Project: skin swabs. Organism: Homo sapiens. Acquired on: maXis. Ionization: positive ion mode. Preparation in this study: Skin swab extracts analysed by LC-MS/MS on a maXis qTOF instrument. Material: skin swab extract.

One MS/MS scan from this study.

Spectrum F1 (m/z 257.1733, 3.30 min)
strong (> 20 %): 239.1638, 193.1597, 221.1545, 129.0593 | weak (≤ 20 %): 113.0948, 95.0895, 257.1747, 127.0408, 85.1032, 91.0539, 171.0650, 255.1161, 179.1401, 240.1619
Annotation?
Ion formula probably C14H25O4+. Confidence 0.61.
Peak formulas, by exact mass: 91.0539 = C7H7+; 113.0948 = C7H13O+; 171.0650 = C8H11O4+; 193.1597 = C13H21O+; 221.1545 = C14H21O2+; 239.1638 = C14H23O3+; 257.1747 = precursor
